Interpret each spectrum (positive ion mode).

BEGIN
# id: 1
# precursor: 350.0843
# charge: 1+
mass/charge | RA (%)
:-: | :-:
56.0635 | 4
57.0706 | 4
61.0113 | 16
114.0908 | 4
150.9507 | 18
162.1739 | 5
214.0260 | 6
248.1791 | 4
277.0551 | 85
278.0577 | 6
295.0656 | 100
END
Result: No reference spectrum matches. No formula scored well. Observed at 3.8 min.

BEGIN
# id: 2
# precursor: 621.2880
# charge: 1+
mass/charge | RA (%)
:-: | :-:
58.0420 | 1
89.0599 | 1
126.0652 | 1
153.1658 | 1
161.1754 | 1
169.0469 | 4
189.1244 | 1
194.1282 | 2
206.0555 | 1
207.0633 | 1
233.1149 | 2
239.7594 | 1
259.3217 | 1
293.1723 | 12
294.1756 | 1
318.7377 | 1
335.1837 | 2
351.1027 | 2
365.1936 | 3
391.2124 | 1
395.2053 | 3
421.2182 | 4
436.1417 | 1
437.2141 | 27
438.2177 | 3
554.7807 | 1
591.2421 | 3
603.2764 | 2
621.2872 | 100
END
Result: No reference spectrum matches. No formula scored well. Observed at 3.6 min.

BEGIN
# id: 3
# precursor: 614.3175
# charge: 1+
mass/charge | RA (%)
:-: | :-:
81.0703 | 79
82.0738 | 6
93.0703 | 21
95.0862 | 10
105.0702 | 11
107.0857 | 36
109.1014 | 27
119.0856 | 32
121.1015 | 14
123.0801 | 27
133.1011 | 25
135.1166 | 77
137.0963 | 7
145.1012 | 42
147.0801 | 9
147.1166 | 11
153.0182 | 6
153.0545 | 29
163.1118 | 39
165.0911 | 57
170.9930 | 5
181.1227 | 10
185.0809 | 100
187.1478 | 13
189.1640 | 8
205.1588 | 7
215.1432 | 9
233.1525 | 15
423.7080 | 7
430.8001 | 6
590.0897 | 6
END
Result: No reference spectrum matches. No formula scored well. Fragments with one fitting formula: 163.1118 C11H15O+, 153.0545 C8H9O3+, 147.1166 C11H15+, 145.1012 C11H13+, 137.0963 C9H13O+, 135.1166 C10H15+, 133.1011 C10H13+, 121.1015 C9H13+, 119.0856 C9H11+, 109.1014 C8H13+, 107.0857 C8H11+, 105.0702 C8H9+, 95.0862 C7H11+, 93.0703 C7H9+, 81.0703 C6H9+. Observed at 3.6 min.

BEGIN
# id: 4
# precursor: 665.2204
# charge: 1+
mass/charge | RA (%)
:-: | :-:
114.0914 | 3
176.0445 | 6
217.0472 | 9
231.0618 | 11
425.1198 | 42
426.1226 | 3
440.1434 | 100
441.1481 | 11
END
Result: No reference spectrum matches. No formula scored well. Observed at 3.3 min.

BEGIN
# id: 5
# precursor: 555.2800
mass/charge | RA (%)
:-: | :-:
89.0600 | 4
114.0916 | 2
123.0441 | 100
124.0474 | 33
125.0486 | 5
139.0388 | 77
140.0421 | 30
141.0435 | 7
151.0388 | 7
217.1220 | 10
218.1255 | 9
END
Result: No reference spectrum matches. No formula scored well. Fragments with one fitting formula: 139.0388 C7H7O3+, 123.0441 C7H7O2+. Observed at 3.4 min.

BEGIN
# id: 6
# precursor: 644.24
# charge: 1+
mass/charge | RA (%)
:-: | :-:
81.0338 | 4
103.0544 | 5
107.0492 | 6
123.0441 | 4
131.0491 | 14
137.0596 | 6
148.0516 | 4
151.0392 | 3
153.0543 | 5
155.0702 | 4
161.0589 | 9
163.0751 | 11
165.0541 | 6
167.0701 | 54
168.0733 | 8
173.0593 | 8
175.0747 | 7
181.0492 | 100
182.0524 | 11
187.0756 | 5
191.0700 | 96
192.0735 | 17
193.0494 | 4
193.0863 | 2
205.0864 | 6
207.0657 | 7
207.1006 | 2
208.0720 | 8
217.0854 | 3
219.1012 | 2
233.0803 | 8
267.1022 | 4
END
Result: Ion formula C33H39O13+; adduct and structure open. Class: Furanoid lignans. What was isolated is the M+1 isotope of that ion. Observed at 3.3 min.

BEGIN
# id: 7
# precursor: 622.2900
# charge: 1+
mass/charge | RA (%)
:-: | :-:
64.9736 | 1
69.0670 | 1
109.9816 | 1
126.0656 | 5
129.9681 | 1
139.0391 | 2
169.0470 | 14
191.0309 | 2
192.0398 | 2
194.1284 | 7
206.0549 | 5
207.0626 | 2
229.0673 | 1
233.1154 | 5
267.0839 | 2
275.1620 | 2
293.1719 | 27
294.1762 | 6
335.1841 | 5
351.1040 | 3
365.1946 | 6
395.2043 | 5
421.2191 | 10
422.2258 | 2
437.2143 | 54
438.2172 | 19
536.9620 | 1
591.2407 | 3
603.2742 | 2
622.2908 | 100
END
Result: Ion formula probably C30H46NaO12+. What was isolated is the M+1 isotope of that ion. Observed at 3.6 min.

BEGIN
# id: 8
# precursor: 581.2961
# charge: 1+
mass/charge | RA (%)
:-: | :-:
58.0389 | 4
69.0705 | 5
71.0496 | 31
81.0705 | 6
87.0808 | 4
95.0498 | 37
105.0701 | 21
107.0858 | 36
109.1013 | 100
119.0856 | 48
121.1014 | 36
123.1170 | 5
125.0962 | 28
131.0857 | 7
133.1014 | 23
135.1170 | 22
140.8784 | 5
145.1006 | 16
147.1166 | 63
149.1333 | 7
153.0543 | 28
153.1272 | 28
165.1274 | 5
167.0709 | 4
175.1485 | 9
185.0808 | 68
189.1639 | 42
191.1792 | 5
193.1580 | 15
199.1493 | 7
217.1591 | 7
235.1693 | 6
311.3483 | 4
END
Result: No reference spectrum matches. No formula scored well. Fragments with one fitting formula: 165.1274 C11H17O+, 153.1272 C10H17O+, 147.1166 C11H15+, 135.1170 C10H15+, 133.1014 C10H13+, 131.0857 C10H11+, 125.0962 C8H13O+, 121.1014 C9H13+, 119.0856 C9H11+, 109.1013 C8H13+, 107.0858 C8H11+, 105.0701 C8H9+, 95.0498 C6H7O+, 81.0705 C6H9+, 71.0496 C4H7O+. Observed at 3.6 min.

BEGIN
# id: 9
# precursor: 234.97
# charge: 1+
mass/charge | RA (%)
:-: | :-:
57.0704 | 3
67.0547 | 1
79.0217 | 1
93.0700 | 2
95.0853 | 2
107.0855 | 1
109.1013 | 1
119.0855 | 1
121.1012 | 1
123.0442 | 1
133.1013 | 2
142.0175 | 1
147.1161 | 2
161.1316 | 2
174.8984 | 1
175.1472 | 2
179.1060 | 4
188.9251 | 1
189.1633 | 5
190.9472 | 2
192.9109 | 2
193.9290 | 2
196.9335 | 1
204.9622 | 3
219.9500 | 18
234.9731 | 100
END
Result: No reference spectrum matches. No formula scored well. Observed at 4.0 min.

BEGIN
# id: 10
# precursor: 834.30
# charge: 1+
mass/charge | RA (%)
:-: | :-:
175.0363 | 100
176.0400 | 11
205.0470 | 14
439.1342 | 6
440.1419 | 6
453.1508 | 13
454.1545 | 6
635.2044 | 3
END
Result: Ion C42H50NaO16+, likely [M+Na]+ of C42H50O16; structure open. What was isolated is the M+1 isotope of that ion. Observed at 3.3 min.

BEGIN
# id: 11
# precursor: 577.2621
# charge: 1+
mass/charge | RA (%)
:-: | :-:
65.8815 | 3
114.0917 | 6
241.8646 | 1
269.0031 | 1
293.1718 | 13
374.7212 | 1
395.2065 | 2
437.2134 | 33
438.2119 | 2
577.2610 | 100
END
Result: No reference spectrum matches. No formula scored well. Fragments with one fitting formula: 114.0917 C6H12NO+. Observed at 3.3 min.

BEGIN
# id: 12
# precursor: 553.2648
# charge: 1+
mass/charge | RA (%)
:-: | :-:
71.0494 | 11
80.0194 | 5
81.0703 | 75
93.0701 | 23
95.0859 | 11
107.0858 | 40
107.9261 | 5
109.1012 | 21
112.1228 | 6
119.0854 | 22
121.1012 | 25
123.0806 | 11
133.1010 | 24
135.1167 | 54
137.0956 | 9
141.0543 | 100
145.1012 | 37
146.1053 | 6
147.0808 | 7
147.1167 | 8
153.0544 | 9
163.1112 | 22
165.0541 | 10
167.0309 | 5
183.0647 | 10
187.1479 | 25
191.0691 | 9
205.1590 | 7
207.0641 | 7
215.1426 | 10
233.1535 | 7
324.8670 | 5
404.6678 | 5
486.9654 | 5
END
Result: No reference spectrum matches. No formula scored well. Fragments with one fitting formula: 153.0544 C8H9O3+, 147.1167 C11H15+, 145.1012 C11H13+, 135.1167 C10H15+, 133.1010 C10H13+, 123.0806 C8H11O+, 121.1012 C9H13+, 119.0854 C9H11+, 109.1012 C8H13+, 107.0858 C8H11+, 95.0859 C7H11+, 93.0701 C7H9+, 81.0703 C6H9+, 71.0494 C4H7O+. Observed at 3.3 min.

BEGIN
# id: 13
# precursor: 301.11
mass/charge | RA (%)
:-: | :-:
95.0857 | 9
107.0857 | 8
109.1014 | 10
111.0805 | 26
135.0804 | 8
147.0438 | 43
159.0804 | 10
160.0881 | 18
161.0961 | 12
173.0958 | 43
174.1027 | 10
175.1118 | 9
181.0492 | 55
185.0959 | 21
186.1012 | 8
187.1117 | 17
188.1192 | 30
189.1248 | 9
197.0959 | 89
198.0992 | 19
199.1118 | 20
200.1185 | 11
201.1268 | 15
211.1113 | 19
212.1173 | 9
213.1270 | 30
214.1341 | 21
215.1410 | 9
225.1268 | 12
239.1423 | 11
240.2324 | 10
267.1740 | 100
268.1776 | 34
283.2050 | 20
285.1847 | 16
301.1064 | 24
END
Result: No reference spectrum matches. No formula scored well. Fragments with one fitting formula: 174.1027 C10H12N3+, 135.0804 C9H11O+, 111.0805 C7H11O+, 109.1014 C8H13+, 107.0857 C8H11+, 95.0857 C7H11+. Observed at 3.9 min.

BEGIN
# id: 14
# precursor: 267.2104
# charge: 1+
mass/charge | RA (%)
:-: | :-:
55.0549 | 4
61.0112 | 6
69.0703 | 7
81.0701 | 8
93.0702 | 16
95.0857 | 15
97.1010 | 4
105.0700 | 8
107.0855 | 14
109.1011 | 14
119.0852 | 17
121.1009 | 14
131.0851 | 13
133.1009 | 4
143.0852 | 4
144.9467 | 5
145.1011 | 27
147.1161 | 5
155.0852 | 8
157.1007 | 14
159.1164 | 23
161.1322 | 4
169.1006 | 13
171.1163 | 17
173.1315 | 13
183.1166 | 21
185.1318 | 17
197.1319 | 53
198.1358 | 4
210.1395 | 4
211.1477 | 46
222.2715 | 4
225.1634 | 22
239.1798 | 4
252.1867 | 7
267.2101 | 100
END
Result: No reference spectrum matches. No formula scored well. Fragments with one fitting formula: 161.1322 C12H17+, 145.1011 C11H13+, 133.1009 C10H13+, 121.1009 C9H13+, 119.0852 C9H11+, 109.1011 C8H13+, 107.0855 C8H11+, 105.0700 C8H9+, 97.1010 C7H13+, 95.0857 C7H11+, 93.0702 C7H9+, 81.0701 C6H9+, 69.0703 C5H9+, 55.0549 C4H7+. Observed at 3.5 min.

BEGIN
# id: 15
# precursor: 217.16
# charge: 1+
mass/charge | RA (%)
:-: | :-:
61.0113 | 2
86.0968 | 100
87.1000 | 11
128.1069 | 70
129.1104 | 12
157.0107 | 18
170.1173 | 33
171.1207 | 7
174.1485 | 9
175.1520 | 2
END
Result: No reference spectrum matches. No formula scored well. Observed at 3.3 min.

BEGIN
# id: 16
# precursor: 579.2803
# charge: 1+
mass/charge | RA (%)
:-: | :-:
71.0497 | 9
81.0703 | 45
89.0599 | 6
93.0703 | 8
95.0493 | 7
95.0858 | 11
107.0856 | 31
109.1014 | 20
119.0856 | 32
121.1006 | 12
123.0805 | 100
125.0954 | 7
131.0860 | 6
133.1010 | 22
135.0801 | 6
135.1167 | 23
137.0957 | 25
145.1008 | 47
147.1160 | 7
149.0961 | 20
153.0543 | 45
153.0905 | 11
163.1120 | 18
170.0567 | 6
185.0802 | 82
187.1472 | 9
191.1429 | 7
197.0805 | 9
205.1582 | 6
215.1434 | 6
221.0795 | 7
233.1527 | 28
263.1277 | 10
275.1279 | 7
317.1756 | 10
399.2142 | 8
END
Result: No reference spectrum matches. No formula scored well. Fragments with one fitting formula: 170.0567 C6H8N3O3+, 163.1120 C11H15O+, 149.0961 C10H13O+, 145.1008 C11H13+, 135.1167 C10H15+, 133.1010 C10H13+, 131.0860 C10H11+, 123.0805 C8H11O+, 119.0856 C9H11+, 109.1014 C8H13+, 107.0856 C8H11+, 95.0858 C7H11+, 95.0493 C6H7O+, 93.0703 C7H9+, 89.0599 C4H9O2+, 81.0703 C6H9+, 71.0497 C4H7O+. Observed at 3.6 min.

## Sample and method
Source: Euphorbiaceae
Acquired on: Q-Exactive Plus
Preparation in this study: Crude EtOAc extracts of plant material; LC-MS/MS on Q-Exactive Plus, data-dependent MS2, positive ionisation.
Extract: ethyl acetate
Material: plant crude extract
Setting: New Caledonia
Method: Q-Exactive Plus, ddMS2, positive mode
Data set: New Caledonian Euphorbiaceae part2
Repository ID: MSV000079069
